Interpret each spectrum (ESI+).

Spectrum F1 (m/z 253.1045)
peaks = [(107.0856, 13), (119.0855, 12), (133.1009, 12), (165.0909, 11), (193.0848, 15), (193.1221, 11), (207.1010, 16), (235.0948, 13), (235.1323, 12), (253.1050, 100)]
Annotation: Neutral losses: H2O to 235.0948. Ion formula probably C11H18NaO5+. A better scan would help confirm this. Confidence 0.82. Retention time: 4.4 min.

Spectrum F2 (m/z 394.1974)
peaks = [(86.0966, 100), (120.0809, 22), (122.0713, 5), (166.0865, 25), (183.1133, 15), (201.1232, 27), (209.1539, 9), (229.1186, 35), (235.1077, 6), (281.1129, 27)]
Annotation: C19H28N3O6+; most likely C19H27N3O6 as [M+H]+. No structure assigned. Confidence 0.98. Retention time: 4.4 min.
Chance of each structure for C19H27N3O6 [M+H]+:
  0.30 Ile-Asp-Phe, CCC(C)C(N)C(=O)NC(CC(=O)O)C(=O)NC(Cc1ccccc1)C(=O)O
  0.12 Leu-Asp-Phe, CC(C)CC(N)C(=O)NC(CC(=O)O)C(=O)NC(Cc1ccccc1)C(=O)O
  0.58 other

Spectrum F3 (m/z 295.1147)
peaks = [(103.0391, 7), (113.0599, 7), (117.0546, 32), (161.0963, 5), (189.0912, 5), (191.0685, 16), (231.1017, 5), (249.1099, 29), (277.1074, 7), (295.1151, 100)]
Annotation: Neutral losses: CH2O2 to 249.1099. Ion formula probably C13H20NaO6+. Another ion of the same compound would help confirm this. Confidence 0.87. Retention time: 4.4 min.

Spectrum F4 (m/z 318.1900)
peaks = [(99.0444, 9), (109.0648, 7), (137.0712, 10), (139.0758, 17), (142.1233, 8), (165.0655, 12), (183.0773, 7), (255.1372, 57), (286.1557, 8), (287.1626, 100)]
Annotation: Ion formula probably C15H28NO6+. A better scan would help confirm this. Retention time: 4.4 min.

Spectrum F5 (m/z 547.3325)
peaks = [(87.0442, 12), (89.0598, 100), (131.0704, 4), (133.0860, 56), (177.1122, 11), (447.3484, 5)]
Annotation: [M+H]+ of C24H50O13, probably dodecaethylene glycol, OCCOCCOCCOCCOCCOCCOCCOCCOCCOCCOCCOCCO. Class: Organooxygen compounds. Confidence 0.84. Retention time: 4.5 min.
Chance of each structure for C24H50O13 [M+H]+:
  0.84 dodecaethylene glycol, OCCOCCOCCOCCOCCOCCOCCOCCOCCOCCOCCOCCO
  0.16 other

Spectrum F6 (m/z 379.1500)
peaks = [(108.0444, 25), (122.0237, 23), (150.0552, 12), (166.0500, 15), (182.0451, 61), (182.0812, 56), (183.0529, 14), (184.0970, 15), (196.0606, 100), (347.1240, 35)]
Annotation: Neutral losses: CH4O to 347.1240. C18H23N2O7+; most likely C18H22N2O7 as [M+H]+. No structure assigned. Confidence 0.79. Retention time: 4.5 min.

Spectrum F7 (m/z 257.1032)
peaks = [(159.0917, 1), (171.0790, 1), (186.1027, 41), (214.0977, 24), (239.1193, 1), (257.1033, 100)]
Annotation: Neutral losses: HNCO to 214.0977. [M+H]+ of C13H12N4O2, probably Lumiflavin, Cc1cc2nc3c(O)nc(=O)nc-3n(C)c2cc1C. Class: Pteridines and derivatives. Confidence 0.82. Retention time: 4.5 min.
Chance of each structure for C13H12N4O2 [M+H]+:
  0.82 Lumiflavin, Cc1cc2nc3c(O)nc(=O)nc-3n(C)c2cc1C
  0.18 other

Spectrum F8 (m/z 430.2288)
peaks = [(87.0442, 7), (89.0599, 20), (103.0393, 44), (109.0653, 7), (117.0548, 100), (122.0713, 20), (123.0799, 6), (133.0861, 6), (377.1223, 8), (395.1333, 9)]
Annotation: [M+NH4]+ of C17H32O11; best candidate, uncertain: COC(=O)COCCOCCOCCOCCOCCOCCOCC(=O)O. Class: Carboxylic acids and derivatives. Confidence 0.69. Retention time: 4.5 min.
Chance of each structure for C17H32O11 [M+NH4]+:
  0.69 COC(=O)COCCOCCOCCOCCOCCOCCOCC(=O)O
  0.31 other

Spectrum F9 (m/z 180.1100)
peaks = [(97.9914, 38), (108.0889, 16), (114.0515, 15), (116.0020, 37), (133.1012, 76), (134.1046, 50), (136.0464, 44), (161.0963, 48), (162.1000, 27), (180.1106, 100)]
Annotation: Neutral losses: H2O to 162.1000, CH2O2 to 134.1046. Ion formula C11H15O2+; adduct and structure open. What was isolated is the M+1 isotope of that ion. Retention time: 4.5 min.

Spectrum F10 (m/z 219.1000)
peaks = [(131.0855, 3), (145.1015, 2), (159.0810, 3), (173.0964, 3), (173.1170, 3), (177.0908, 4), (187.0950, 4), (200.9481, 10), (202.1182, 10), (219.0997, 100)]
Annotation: Neutral losses: C2H2O to 177.0908. Ion formula probably C11H16NaO3+. This spectrum alone may not be enough to confirm it. Retention time: 4.5 min.

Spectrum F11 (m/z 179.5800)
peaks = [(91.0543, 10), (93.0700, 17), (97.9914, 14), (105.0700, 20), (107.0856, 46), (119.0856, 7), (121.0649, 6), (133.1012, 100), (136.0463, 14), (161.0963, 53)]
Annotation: No confident formula. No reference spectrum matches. Retention time: 4.5 min.

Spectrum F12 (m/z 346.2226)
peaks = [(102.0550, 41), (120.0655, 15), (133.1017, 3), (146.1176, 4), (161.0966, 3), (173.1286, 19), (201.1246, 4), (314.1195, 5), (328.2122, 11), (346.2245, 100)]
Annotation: Neutral losses: H2O to 328.2122. C17H32NO6+; most likely C17H31NO6 as [M+H]+. No structure assigned. Confidence 0.72. Retention time: 4.6 min.

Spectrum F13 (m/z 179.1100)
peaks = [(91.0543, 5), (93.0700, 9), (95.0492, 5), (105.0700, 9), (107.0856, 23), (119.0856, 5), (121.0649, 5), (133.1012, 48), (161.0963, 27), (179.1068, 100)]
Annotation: No confident formula. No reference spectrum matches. Retention time: 4.6 min.

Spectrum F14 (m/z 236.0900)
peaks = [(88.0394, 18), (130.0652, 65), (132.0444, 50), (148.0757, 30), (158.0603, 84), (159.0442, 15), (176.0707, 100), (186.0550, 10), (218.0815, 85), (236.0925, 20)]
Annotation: Low-mass fragments fit 130.0652 C9H8N+, 88.0394 C3H6NO2+. Often a marker: 130.0652 (indole methylene); isomers are possible. No confident formula. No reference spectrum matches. Retention time: 4.6 min.

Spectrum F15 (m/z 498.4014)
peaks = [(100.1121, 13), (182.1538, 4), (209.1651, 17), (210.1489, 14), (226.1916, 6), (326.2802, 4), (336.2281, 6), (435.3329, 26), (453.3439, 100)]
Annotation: Neutral losses: C2H7N to 453.3439. Ion formula probably C25H56NO8+. This spectrum alone may not be enough to confirm it. Confidence 0.54. Retention time: 4.6 min.
Chance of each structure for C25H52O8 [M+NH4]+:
  0.29 CCCCCCCCCCCOCCOCCOCCOCCOCCOCCOCCO
  0.71 other

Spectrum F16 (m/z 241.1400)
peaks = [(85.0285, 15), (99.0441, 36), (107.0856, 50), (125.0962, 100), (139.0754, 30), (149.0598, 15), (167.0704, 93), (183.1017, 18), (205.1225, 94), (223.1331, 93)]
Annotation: No confident formula. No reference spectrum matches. Retention time: 4.7 min.

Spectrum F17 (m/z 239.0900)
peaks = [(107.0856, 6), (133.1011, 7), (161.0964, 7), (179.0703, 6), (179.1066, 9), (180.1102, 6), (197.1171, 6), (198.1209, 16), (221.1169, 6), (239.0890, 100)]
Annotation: Ion formula C10H16NaO5+; adduct and structure open. Another ion of the same compound would help confirm this. Confidence 0.95. Retention time: 4.7 min.

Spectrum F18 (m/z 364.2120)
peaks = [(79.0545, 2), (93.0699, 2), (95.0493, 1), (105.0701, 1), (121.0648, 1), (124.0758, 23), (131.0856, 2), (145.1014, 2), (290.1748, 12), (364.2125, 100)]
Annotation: Main product ions: 290.1748 C17H24NO3+, 131.0856 C10H11+, 124.0758 C7H10NO+, 93.0699 C7H9+. Ion formula probably C20H30NO5+. Confidence 0.83. Retention time: 4.7 min.

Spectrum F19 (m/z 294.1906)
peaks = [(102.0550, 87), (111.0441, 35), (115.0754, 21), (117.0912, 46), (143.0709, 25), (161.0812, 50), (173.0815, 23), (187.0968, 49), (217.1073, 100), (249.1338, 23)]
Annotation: Neutral losses: C2H7N to 249.1338. Ion formula probably C13H28NO6+. A better scan would help confirm this. Confidence 0.78. Retention time: 4.8 min.

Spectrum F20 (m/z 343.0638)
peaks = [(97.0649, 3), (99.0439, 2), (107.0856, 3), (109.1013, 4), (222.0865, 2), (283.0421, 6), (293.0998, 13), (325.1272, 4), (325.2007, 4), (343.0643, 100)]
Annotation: Neutral losses: C2H4O2 to 283.0421. Ion formula probably C12H16NaO10+. Another ion of the same compound would help confirm this. Confidence 0.72. Retention time: 4.8 min.

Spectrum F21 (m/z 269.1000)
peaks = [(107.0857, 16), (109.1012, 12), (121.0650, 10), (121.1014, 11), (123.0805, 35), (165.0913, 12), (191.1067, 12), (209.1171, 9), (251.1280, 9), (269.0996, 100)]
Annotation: Low-mass fragments fit 123.0805 C8H11O+, 109.1012 C8H13+, 107.0857 C8H11+. No confident formula. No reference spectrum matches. Retention time: 4.8 min.

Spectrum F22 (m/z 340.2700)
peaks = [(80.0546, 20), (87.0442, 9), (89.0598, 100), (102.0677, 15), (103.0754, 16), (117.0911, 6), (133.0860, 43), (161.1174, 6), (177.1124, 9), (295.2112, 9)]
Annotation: Ion formula probably C16H38NO6+. Confidence 0.59. Retention time: 4.8 min.
Chance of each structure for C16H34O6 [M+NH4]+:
  0.10 CC(C)OCCOCCOCCOCCOCCOC(C)C
  0.90 other

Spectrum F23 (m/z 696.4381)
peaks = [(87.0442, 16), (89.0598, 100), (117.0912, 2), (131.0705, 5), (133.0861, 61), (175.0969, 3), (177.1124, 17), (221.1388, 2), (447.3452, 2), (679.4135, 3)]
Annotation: Fragment formulas: 177.1124 C8H17O4+, 133.0861 C6H13O3+, 131.0705 C6H11O3+, 89.0598 C4H9O2+, 87.0442 C4H7O2+. [M+NH4]+ of C30H62O16, probably HO-PEG15-OH, OCCOCCOCCOCCOCCOCCOCCOCCOCCOCCOCCOCCOCCOCCOCCO. Class: Organooxygen compounds. Confidence 0.89. Retention time: 4.9 min.
Chance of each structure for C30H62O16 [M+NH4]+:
  0.89 HO-PEG15-OH, OCCOCCOCCOCCOCCOCCOCCOCCOCCOCCOCCOCCOCCOCCOCCO
  0.11 other

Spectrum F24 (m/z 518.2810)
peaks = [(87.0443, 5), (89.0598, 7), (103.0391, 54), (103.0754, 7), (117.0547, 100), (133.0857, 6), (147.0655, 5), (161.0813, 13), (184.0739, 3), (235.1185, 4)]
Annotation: Peaks explained: 161.0813 C7H13O4+, 133.0857 C6H13O3+, 117.0547 C5H9O3+, 103.0754 C5H11O2+, 103.0391 C4H7O3+, 89.0598 C4H9O2+. [M+NH4]+ of C21H40O13; best candidate, uncertain: COC(=O)COCCOCCOCCOCCOCCOCCOCCOCCOCC(=O)O. Class: Carboxylic acids and derivatives. Confidence 0.67. Retention time: 4.9 min.
Chance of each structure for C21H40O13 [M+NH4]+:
  0.67 COC(=O)COCCOCCOCCOCCOCCOCCOCCOCCOCC(=O)O
  0.33 other

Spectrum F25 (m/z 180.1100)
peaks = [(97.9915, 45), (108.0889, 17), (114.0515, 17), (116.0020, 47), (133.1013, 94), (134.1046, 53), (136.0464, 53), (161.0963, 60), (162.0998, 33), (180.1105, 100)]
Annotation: Neutral losses: H2O to 162.0998, CH2O2 to 134.1046. No confident formula. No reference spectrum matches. Retention time: 4.9 min.

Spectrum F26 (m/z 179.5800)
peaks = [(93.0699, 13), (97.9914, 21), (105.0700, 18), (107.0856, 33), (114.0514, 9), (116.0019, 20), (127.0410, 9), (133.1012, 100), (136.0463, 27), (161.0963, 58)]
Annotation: No confident formula. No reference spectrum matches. Retention time: 4.9 min.

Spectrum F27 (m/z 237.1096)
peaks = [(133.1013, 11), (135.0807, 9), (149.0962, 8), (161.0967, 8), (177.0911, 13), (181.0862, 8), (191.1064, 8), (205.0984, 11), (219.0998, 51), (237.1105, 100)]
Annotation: Neutral losses: H2O to 219.0998. Ion formula probably C11H18NaO4+. Another ion of the same compound would help confirm this. Confidence 0.86. Retention time: 4.9 min.

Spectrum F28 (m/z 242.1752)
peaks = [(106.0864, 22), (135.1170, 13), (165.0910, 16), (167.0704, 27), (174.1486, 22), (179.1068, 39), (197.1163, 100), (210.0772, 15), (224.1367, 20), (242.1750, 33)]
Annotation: Ion formula probably C13H24NO3+. This spectrum alone may not be enough to confirm it. Retention time: 4.9 min.

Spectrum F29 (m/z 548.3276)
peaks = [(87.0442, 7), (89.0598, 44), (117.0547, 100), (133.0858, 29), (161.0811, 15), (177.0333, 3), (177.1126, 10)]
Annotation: [M+NH4]+ of C23H46O13, probably COC(=O)COCCOCCOCCOCCOCCOCCOCCOCCOCCOCCO. Class: Carboxylic acids and derivatives. Confidence 0.73. Retention time: 5.0 min.
Chance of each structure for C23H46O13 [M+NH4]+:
  0.73 COC(=O)COCCOCCOCCOCCOCCOCCOCCOCCOCCOCCO
  0.04 O=C(O)CCOCCOCCOCCOCCOCCOCCOCCOCCOCCOCCO
  0.23 other

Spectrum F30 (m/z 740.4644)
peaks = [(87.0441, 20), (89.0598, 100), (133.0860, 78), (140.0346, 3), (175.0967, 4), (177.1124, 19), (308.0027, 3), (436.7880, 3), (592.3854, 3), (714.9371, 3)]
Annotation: Fragment formulas: 133.0860 C6H13O3+, 89.0598 C4H9O2+, 87.0441 C4H7O2+. [M+NH4]+ of C32H66O17, probably HO-PEG16-OH, OCCOCCOCCOCCOCCOCCOCCOCCOCCOCCOCCOCCOCCOCCOCCOCCO. Class: Organooxygen compounds. Confidence 0.82. Retention time: 5.0 min.
Chance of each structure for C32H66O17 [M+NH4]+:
  0.82 HO-PEG16-OH, OCCOCCOCCOCCOCCOCCOCCOCCOCCOCCOCCOCCOCCOCCOCCOCCO
  0.18 other

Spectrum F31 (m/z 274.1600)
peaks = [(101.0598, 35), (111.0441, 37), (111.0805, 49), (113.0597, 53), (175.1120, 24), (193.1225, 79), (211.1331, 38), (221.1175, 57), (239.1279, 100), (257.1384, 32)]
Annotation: Low-mass fragments fit 113.0597 C6H9O2+, 111.0805 C7H11O+, 111.0441 C6H7O2+. No confident formula. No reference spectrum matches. Retention time: 5.0 min.

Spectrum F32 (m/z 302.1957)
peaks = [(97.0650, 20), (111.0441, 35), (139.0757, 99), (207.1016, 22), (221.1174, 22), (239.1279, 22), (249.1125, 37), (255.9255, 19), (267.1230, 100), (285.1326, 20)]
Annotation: Ion formula C15H28NO5+; adduct and structure open. A better scan would help confirm this. Confidence 0.92. Retention time: 5.0 min.

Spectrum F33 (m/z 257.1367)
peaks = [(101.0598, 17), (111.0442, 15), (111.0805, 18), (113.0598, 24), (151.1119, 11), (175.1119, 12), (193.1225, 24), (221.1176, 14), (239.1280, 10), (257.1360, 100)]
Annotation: Low-mass fragments fit 113.0598 C6H9O2+, 111.0805 C7H11O+, 101.0598 C5H9O2+. No confident formula. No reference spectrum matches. Retention time: 5.0 min.

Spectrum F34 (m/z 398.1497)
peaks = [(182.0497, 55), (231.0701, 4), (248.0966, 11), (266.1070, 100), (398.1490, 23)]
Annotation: Neutral losses: C5H8O4 to 266.1070. Peaks explained: 248.0966 C11H14N5S+, 182.0497 C6H8N5S+. [M+H]+ of C16H23N5O5S, probably 2-Methylthioribosyl-trans-zeatin, CSc1nc(NCC=C(C)CO)c2ncn(C3OC(CO)C(O)C3O)c2n1. Confidence 0.71. Retention time: 5.1 min.
Chance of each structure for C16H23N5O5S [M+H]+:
  0.71 2-Methylthioribosyl-trans-zeatin, CSc1nc(NCC=C(C)CO)c2ncn(C3OC(CO)C(O)C3O)c2n1
  0.29 other

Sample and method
Organism: Pseudo-nitzschia hasleana
MS platform: Q-Exactive
Preparation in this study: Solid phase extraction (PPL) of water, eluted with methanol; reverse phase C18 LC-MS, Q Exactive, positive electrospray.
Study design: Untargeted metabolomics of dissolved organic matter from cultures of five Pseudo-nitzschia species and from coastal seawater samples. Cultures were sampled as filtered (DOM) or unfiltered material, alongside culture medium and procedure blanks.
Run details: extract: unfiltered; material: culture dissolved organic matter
Study: Pseudonitzschia Metabolomes
